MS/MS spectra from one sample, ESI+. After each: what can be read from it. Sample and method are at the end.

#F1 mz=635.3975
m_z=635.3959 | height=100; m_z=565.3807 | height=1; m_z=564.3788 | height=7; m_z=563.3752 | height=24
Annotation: Likely formula C30H60O12 ([M+Na]+, ion C30H60NaO12+). This ion alone may not settle the call. RT 497 s.

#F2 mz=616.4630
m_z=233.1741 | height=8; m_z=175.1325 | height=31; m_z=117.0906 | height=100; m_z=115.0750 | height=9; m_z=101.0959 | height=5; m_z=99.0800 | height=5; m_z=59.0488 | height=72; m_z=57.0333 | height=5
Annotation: [M+NH4]+ of C30H62O11, probably PPG (10), CC(O)COC(C)COC(C)COC(C)COC(C)COC(C)COC(C)COC(C)COC(C)COC(C)CO. Class: Organooxygen compounds. RT 498 s.
Ranked candidates for C30H62O11 [M+NH4]+: 0.81 PPG (10), CC(O)COC(C)COC(C)COC(C)COC(C)COC(C)COC(C)COC(C)COC(C)COC(C)CO; 0.06 CC(O)COC(C)COC(C)COC(C)COC(C)COCC(C)OCC(C)OCC(C)OCC(C)OCC(C)O; 0.13 not listed
Peaks: m/z 57.0333 C3H5O+; m/z 59.0488 C3H7O+; m/z 99.0800 C6H11O+; m/z 101.0959 C6H13O+; m/z 115.0750 C6H11O2+; m/z 117.0906 C6H13O2+; m/z 175.1325 C9H19O3+; m/z 233.1741 C12H25O4+

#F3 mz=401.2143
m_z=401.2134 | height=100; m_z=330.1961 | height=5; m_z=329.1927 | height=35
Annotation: Likely formula C18H34O8 ([M+Na]+, ion C18H34NaO8+). RT 357 s.
Peaks: m/z 329.1927 C15H30NaO6+; m/z 401.2134 C18H34NaO8+ (precursor)

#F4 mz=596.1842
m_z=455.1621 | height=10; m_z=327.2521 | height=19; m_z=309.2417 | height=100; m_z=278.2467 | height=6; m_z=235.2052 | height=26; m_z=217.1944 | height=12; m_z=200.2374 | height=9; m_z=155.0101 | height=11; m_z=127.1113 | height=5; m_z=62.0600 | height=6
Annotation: Small ions: 127.1113 C8H15O+, 62.0600 C2H8NO+. Formula: undetermined. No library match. RT 487 s.

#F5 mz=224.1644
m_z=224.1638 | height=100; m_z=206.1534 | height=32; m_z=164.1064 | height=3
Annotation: Likely formula C13H21NO2 ([M+H]+, ion C13H22NO2+). RT 424 s.
Peaks: m/z 164.1064 C10H14NO+; m/z 206.1534 C13H20NO+; m/z 224.1638 C13H22NO2+ (precursor)

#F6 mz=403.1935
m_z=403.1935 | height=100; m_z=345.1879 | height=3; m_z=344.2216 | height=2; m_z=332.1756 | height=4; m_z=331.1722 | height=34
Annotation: Likely formula C17H32O9 ([M+Na]+, ion C17H32NaO9+). RT 326 s.
Ranked candidates for C17H32O9 [M+Na]+: 0.21 C=CCOCCOCCOCCOCCOCCOCCOCC(=O)O; 0.13 C=COCCOCCOCCOCCOCCOCCOCCC(=O)O; 0.04 C=CC(=O)OCCOCCOCCOCCOCCOCCOCCO; 0.62 not listed
Peaks: m/z 331.1722 C14H28NaO7+; m/z 345.1879 C15H30NaO7+; m/z 403.1935 C17H32NaO9+ (precursor)

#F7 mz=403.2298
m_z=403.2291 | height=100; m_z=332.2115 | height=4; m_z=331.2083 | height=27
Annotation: Likely formula C18H36O8 ([M+Na]+, ion C18H36NaO8+). RT 346 s.
Ranked candidates for C18H36O8 [M+Na]+: 0.30 CC(O)COC(C)COC(C)COC(C)COC(C)COCCC(=O)O; 0.12 CCC(C)COCCOCCOCCOCCOCCOCCC(=O)O; 0.03 CC(O)COC(C)COC(C)COC(C)COC(C)COC(C)C(=O)O (in silico); 0.55 not listed
Peaks: m/z 331.2083 C15H32NaO6+; m/z 403.2291 C18H36NaO8+ (precursor)

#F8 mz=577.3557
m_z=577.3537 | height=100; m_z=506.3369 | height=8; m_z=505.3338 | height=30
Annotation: Likely formula C27H54O11 ([M+Na]+, ion C27H54NaO11+). RT 464 s.
Ranked candidates for C27H54O11 [M+Na]+: 0.29 CC(O)COC(C)COC(C)COC(C)COC(C)COC(C)COC(C)COC(C)COCCC(=O)O; 0.27 CCCCCCCCOCCOCCOCCOCCOCCOCCOCCOCCOCCC(=O)O; 0.44 not listed

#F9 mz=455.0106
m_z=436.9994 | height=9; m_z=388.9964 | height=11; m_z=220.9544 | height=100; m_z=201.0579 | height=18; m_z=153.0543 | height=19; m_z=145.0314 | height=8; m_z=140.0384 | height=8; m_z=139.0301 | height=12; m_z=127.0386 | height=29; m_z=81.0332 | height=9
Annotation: Small ions: 153.0543 C8H9O3+, 127.0386 C6H7O3+, 81.0332 C5H5O+. Formula: undetermined. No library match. RT 296 s.

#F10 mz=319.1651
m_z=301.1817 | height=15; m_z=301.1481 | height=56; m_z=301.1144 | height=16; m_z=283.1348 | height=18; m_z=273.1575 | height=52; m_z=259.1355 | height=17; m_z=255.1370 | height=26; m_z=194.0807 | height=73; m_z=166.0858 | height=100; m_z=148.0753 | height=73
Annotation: Ranked ion formulas (unconfirmed): C17H23N2O4+ (score 0.66, explains 54%). The first would be C17H22N2O4 as [M+H]+. Assuming C17H23N2O4+: assigned ions: 194.0807 C10H12NO3+, 166.0858 C9H12NO2+, 148.0753 C9H10NO+. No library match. RT 301 s.

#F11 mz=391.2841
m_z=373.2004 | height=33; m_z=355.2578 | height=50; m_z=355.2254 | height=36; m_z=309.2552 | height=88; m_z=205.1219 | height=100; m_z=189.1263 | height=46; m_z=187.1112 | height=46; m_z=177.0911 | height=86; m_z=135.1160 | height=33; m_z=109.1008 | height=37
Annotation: Likely formula C24H38O4 ([M+H]+, ion C24H39O4+). Class: Steroids and steroid derivatives. RT 505 s.
Ranked candidates for C24H38O4 [M+H]+: 0.29 3beta-Hydroxy-11-oxo-5beta-cholan-24-oic Acid, CC(CCC(=O)O)C1CCC2C3CCC4CC(O)CCC4(C)C3C(=O)CC12C; 0.11 3alpha,7beta-Dihydroxy-5beta-chol-22-en-24-oic Acid, CC(C=CC(=O)O)C1CCC2C3C(O)CC4CC(O)CCC4(C)C3CCC12C; 0.10 CC(CCC(=O)O)C1CCC2C3CCC4CCCCC4(C)C3C(=O)C(O)C12C; 0.07 7beta-Hydroxy-12-oxo-5beta-cholan-24-oic Acid, CC(CCC(=O)O)C1CCC2C3C(O)CC4CCCCC4(C)C3CC(=O)C12C; 0.07 12-Ketolithocholic acid, CC(CCC(=O)O)C1CCC2C3CCC4CC(O)CCC4(C)C3CC(=O)C12C; 0.36 not listed
Peaks: m/z 109.1008 C8H13+; m/z 135.1160 C10H15+; m/z 177.0911 C11H13O2+; m/z 187.1112 C13H15O+; m/z 189.1263 C13H17O+; m/z 205.1219 C13H17O2+

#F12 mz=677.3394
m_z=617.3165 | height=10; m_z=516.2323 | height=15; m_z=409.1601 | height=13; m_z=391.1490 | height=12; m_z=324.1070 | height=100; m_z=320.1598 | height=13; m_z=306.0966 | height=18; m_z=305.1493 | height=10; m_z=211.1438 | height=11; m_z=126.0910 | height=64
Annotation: Precursor loses C2H4O2 to 617.3165. Small ions: 126.0910 C7H12NO+. Formula: undetermined. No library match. RT 354 s.

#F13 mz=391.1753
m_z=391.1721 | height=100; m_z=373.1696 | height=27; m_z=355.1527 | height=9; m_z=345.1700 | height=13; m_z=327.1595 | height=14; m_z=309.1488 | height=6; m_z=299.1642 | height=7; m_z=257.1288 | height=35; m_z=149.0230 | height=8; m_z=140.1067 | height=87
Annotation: Likely formula C21H26O7 ([M+H]+, ion C21H27O7+). RT 330 s.

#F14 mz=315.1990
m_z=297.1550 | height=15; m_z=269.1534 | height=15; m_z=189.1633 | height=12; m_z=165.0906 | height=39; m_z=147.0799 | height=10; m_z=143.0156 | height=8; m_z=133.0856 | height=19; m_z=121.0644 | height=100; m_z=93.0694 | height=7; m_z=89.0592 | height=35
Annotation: Small ions: 133.0856 C6H13O3+, 93.0694 C7H9+, 89.0592 C4H9O2+. Formula: undetermined. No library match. RT 340 s.

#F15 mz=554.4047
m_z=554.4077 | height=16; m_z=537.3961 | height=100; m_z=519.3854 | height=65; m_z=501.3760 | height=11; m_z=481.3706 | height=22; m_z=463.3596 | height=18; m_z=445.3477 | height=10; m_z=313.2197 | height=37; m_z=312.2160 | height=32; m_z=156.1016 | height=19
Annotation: Best ion formula, uncertain: C31H56NO7+. This scan alone may not settle the call. Much of the strong signal is not assigned to this ion. RT 453 s.

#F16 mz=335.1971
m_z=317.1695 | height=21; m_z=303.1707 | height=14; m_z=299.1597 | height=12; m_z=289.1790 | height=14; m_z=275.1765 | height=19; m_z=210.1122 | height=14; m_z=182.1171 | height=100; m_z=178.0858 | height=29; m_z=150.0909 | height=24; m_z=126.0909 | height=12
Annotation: Best ion formula, uncertain: C18H27N2O4+. RT 378 s.
Peaks: m/z 126.0909 C7H12NO+; m/z 150.0909 C9H12NO+; m/z 178.0858 C10H12NO2+; m/z 182.1171 C10H16NO2+; m/z 210.1122 C11H16NO3+

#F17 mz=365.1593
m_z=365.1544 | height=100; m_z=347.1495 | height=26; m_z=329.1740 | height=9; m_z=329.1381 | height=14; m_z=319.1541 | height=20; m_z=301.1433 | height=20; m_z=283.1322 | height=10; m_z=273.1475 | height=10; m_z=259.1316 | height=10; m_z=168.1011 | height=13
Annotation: Precursor loses 2 H2O to 329.1381, CH2O2 to 319.1541, CH2O2 + H2O to 301.1433. Formula: undetermined. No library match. RT 294 s.

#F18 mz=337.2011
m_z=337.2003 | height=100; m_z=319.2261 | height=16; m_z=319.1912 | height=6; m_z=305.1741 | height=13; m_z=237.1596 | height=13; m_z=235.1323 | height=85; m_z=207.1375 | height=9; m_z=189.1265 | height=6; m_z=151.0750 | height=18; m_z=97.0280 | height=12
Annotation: Likely formula C19H28O5 ([M+H]+, ion C19H29O5+). RT 396 s.
Peaks: m/z 97.0280 C5H5O2+; m/z 151.0750 C9H11O2+; m/z 189.1265 C13H17O+; m/z 207.1375 C13H19O2+; m/z 235.1323 C14H19O3+; m/z 305.1741 C18H25O4+; m/z 337.2003 C19H29O5+ (precursor)

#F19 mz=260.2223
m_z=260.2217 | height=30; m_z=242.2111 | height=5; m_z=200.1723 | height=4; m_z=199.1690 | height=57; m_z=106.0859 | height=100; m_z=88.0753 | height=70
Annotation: [M+H]+ of C14H29NO3, probably N,N-bis(2-hydroxyethyl)decanamide, CCCCCCCCCC(=O)N(CCO)CCO. Class: Fatty Acyls. RT 439 s.
Ranked candidates for C14H29NO3 [M+H]+: 0.77 N,N-bis(2-hydroxyethyl)decanamide, CCCCCCCCCC(=O)N(CCO)CCO; 0.23 not listed
Peaks: m/z 88.0753 C4H10NO+; m/z 106.0859 C4H12NO2+ (piece *N(CCO)CCO); m/z 199.1690 C12H23O2+; m/z 242.2111 C14H28NO2+; m/z 260.2217 C14H30NO3+ (precursor)

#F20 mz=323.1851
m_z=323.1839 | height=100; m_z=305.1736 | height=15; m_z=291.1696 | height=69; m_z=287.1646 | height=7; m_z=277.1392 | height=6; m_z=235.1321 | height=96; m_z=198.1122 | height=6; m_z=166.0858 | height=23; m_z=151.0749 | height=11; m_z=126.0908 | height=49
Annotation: Ion formula C18H27O5+; adduct and structure open. This scan alone may not settle the call. RT 333 s.

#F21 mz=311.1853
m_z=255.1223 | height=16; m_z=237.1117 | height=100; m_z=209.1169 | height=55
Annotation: Likely formula C17H26O5 ([M+H]+, ion C17H27O5+). RT 485 s.
Peaks: m/z 209.1169 C12H17O3+; m/z 237.1117 C13H17O4+; m/z 255.1223 C13H19O5+

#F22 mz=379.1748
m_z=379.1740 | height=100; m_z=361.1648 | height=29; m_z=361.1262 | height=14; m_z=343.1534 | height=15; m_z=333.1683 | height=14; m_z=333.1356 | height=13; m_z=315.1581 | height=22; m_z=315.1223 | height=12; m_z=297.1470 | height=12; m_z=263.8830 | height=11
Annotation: Likely formula C20H26O7 ([M+H]+, ion C20H27O7+). RT 293 s.
Peaks: m/z 297.1470 C19H21O3+; m/z 315.1223 C18H19O5+; m/z 315.1581 C19H23O4+; m/z 333.1683 C19H25O5+; m/z 343.1534 C20H23O5+; m/z 379.1740 C20H27O7+ (precursor)

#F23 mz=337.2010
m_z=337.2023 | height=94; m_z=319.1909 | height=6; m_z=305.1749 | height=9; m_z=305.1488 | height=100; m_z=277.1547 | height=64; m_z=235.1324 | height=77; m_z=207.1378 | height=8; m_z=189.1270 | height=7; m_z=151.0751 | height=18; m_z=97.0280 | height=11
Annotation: Small ions: 151.0751 C9H11O2+, 97.0280 C5H5O2+. Formula: undetermined. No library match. RT 382 s.

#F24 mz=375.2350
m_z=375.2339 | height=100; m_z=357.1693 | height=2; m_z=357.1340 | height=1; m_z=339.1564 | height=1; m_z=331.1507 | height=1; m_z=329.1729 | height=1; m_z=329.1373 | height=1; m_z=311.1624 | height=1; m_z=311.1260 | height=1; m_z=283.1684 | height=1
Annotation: Ion formula C17H36NaO7+; adduct and structure open. This ion alone may not settle the call. RT 311 s.

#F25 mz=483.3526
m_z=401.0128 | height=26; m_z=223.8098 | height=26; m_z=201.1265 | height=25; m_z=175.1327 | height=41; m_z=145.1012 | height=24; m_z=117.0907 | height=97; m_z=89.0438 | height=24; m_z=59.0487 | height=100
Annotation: Tentatively PPG (8), CC(O)COC(C)COC(C)COC(C)COC(C)COC(C)COC(C)COC(C)CO (C24H50O9, [M+H]+). Class: Organooxygen compounds. RT 427 s.
Ranked candidates for C24H50O9 [M+H]+: 0.61 PPG (8), CC(O)COC(C)COC(C)COC(C)COC(C)COC(C)COC(C)COC(C)CO; 0.39 not listed
Peaks: m/z 59.0487 C3H7O+; m/z 117.0907 C6H13O2+; m/z 145.1012 C11H13+; m/z 175.1327 C9H19O3+; m/z 201.1265 C14H17O+

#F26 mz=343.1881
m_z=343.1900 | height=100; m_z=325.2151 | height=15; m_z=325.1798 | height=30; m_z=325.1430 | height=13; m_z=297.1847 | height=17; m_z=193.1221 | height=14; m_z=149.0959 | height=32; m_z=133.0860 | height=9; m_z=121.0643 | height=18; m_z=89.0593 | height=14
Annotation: Small ions: 149.0959 C10H13O+, 121.0643 C8H9O+, 89.0593 C4H9O2+. Formula: undetermined. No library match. RT 438 s.

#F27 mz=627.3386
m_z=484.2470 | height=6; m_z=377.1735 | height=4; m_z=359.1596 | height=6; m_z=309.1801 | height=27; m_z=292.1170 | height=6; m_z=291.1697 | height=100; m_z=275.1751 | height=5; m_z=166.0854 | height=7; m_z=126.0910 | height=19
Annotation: Best ion formula, uncertain: C33H47N4O8+. The call may need more than this one scan. RT 379 s.
Peaks: m/z 126.0910 C7H12NO+; m/z 166.0854 C9H12NO2+; m/z 275.1751 C16H23N2O2+; m/z 291.1697 C16H23N2O3+; m/z 292.1170 C15H18NO5+; m/z 309.1801 C16H25N2O4+; m/z 359.1596 C19H23N2O5+; m/z 377.1735 C24H25O4+; m/z 484.2470 C31H34NO4+

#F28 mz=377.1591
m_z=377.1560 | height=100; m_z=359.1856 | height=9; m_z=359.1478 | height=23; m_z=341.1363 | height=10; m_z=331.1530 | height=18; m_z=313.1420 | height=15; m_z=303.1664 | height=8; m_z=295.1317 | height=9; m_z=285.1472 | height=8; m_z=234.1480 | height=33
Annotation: Ion formula C20H25O7+; adduct and structure open. This scan alone may not settle the call. RT 304 s.
Peaks: m/z 285.1472 C18H21O3+; m/z 295.1317 C19H19O3+; m/z 313.1420 C19H21O4+; m/z 331.1530 C19H23O5+; m/z 341.1363 C20H21O5+; m/z 359.1478 C20H23O6+; m/z 377.1560 C20H25O7+ (precursor)

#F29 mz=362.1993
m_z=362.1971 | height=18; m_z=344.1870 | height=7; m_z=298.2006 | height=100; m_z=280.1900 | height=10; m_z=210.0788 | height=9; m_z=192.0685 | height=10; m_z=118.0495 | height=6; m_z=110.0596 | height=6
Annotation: Best ion formula, uncertain: C17H32NO5S+. This scan alone may not settle the call. RT 328 s.
Peaks: m/z 110.0596 C6H8NO+; m/z 118.0495 C4H8NO3+; m/z 192.0685 C7H14NO3S+; m/z 210.0788 C7H16NO4S+; m/z 280.1900 C16H26NO3+; m/z 298.2006 C16H28NO4+; m/z 344.1870 C17H30NO4S+; m/z 362.1971 C17H32NO5S+ (precursor)

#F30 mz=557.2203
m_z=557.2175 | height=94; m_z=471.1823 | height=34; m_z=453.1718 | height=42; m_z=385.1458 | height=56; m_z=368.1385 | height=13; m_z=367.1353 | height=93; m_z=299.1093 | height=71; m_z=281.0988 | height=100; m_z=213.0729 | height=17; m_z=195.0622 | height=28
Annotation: [M+Na]+ of C24H38O13, probably CC(O)CC(=O)OC(C)CC(=O)OC(C)CC(=O)OC(C)CC(=O)OC(C)CC(=O)OC(C)CC(=O)O. Class: Carboxylic acids and derivatives. RT 424 s.
Ranked candidates for C24H38O13 [M+Na]+: 0.79 CC(O)CC(=O)OC(C)CC(=O)OC(C)CC(=O)OC(C)CC(=O)OC(C)CC(=O)OC(C)CC(=O)O; 0.21 not listed
Peaks: m/z 195.0622 C8H12NaO4+; m/z 213.0729 C8H14NaO5+; m/z 281.0988 C12H18NaO6+; m/z 299.1093 C12H20NaO7+; m/z 367.1353 C16H24NaO8+; m/z 385.1458 C16H26NaO9+; m/z 453.1718 C20H30NaO10+; m/z 471.1823 C20H32NaO11+; m/z 557.2175 C24H38NaO13+ (precursor)

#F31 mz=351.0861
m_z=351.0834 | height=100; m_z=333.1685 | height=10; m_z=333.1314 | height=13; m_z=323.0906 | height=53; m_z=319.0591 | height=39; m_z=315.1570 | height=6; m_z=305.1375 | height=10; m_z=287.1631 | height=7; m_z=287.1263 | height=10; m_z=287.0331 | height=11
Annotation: Precursor loses CO to 323.0906, CH4O to 319.0591. Ranked ion formulas (unconfirmed): C20H15O6+ (score 0.25, explains 33%). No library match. RT 309 s.

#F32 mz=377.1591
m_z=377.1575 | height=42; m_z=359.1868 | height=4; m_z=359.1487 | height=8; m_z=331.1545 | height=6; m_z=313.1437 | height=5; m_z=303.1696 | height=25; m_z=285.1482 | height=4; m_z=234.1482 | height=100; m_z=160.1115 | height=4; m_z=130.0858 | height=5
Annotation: Likely formula C20H24O7 ([M+H]+, ion C20H25O7+). RT 320 s.

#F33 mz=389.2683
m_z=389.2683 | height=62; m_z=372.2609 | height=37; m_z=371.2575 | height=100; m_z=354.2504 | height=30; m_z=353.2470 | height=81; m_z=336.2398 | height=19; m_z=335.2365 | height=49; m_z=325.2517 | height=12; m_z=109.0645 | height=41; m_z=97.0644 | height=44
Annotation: [M+H]+ of C24H36O4; a weak lead is 12beta-Hydroxy-3-oxochol-4-en-24-oic Acid, CC(CCC(=O)O)C1CCC2C3CCC4=CC(=O)CCC4(C)C3CC(O)C12C or something close to it. Class: Steroids and steroid derivatives. RT 489 s.
Ranked candidates for C24H36O4 [M+H]+: 0.34 12beta-Hydroxy-3-oxochol-4-en-24-oic Acid, CC(CCC(=O)O)C1CCC2C3CCC4=CC(=O)CCC4(C)C3CC(O)C12C; 0.05 6beta-Hydroxy-3-oxochol-4-en-24-oic Acid, CC(CCC(=O)O)C1CCC2C3CC(O)C4=CC(=O)CCC4(C)C3CCC12C; 0.61 not listed
Peaks: m/z 97.0644 C6H9O+; m/z 109.0645 C7H9O+; m/z 325.2517 C23H33O+; m/z 335.2365 C24H31O+; m/z 353.2470 C24H33O2+; m/z 371.2575 C24H35O3+; m/z 389.2683 C24H37O4+ (precursor)

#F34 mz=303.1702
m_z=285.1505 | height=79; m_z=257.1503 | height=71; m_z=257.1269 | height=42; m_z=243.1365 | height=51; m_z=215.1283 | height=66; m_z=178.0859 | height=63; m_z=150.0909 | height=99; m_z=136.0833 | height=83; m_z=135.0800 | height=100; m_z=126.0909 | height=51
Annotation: Precursor loses C2H6O to 257.1269. Small ions: 150.0909 C9H12NO+, 135.0800 C9H11O+, 126.0909 C7H12NO+. Ranked ion formulas (unconfirmed): C17H23N2O3+ (score 0.47, explains 55%). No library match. RT 316 s.

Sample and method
Source given for the study: environmental samples
MS platform: LTQ Orbitrap Elite
Run details: material: seawater or river water; extract: PPL solid-phase extraction; method: LC-MS/MS positive mode, LTQ Orbitrap Elite; site: Border Field; latitude and longitude as deposited: 32.54 N, 117.13 W; setting: surf zone
Data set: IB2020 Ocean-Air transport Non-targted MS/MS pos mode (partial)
